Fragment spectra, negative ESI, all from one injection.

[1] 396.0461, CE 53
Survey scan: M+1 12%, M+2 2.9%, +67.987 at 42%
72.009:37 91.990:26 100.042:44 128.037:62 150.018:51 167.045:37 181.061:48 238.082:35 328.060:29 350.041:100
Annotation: Likely magnesium adduct ion: MgC14H15N3O7Cl-. Confidence 0.53. Eluted at 698 s.

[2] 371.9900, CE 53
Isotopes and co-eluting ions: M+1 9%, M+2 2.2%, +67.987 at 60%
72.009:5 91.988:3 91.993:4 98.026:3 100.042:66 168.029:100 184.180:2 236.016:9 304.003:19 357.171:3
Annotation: Likely salt cluster ion: C8H10NO10Na4-. Confidence 0.96. Eluted at 695 s.

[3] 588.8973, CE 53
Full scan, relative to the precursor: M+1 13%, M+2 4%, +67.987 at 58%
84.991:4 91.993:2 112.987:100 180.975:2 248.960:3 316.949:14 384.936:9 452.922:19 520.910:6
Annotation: Reads as inorganic or metal-containing ion. Confidence 0.80. Eluted at 695 s.

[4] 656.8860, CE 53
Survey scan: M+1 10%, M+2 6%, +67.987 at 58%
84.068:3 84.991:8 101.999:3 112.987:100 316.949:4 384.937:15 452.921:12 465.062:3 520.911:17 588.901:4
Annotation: Reads as inorganic or metal-containing ion. Confidence 0.80. Eluted at 698 s.

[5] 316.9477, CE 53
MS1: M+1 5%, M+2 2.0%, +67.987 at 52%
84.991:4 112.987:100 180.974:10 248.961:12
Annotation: Likely salt cluster ion: C5HO6F6Na2-. Confidence 0.95. Eluted at 695 s.

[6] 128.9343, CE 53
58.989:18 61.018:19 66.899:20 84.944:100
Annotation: Reads as inorganic or metal-containing ion. Confidence 0.65. The spectrum may be mixed. Eluted at 689 s.

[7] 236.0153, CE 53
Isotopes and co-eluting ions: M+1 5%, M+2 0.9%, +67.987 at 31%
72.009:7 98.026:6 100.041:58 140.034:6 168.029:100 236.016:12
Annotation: Likely salt cluster ion: C6H8NO6Na2-. Confidence 0.97. Eluted at 692 s.

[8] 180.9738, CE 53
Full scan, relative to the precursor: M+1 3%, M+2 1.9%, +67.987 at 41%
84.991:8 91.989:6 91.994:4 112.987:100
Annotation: Reads as inorganic or metal-containing ion. Confidence 0.80. Eluted at 692 s.

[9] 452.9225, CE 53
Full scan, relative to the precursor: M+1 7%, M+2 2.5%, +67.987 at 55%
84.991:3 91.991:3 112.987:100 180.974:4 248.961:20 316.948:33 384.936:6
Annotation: Reads as inorganic or metal-containing ion. Confidence 0.80. Eluted at 695 s.

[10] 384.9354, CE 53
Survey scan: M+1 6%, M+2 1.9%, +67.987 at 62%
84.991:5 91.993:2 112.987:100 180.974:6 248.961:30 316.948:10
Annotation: Likely salt cluster ion: C6O6F9Na2-. Confidence 0.96. Eluted at 695 s.

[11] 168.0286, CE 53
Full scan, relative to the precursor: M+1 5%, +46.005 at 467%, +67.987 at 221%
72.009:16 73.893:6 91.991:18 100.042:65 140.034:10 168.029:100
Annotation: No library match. No formula scored well. Mass differences fit CO to 140.034. Low-mass fragments fit 72.009 C2H2NO2-. Eluted at 692 s.

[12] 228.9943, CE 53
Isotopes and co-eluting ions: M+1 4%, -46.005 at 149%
68.996:100[CF3-] 112.987:28 182.990:7[C3HF6O2-]
Annotation: Best ion formula, uncertain: C4H3F6O4-. Confidence 0.84. Eluted at 698 s.

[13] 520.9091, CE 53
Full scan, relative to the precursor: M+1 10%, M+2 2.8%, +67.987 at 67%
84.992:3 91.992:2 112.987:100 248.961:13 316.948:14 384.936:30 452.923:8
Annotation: Reads as inorganic or metal-containing ion. Confidence 0.80. Eluted at 695 s.

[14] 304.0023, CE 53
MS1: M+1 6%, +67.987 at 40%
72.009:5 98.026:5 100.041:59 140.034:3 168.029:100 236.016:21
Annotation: Likely salt cluster ion: C7H9NO8Na3-. Confidence 0.97. Eluted at 692 s.

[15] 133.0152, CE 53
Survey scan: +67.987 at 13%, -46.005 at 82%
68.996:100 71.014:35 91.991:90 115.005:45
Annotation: Best ion formula, uncertain: C5HN4O-. This scan alone may not settle the call. Some main peaks are unassigned, so the spectrum may be mixed. Eluted at 695 s.

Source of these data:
Mass spectrometer: Thermo Q Exactive Orbitrap
Study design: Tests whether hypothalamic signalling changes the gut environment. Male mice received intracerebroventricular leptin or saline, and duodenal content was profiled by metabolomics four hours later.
Run type: pooled QC
This injection: chromatography: HILIC; Merck SeQuant ZIC-HILIC (150 x 2.1 mm, 5 µm); material: Duodenum
Study: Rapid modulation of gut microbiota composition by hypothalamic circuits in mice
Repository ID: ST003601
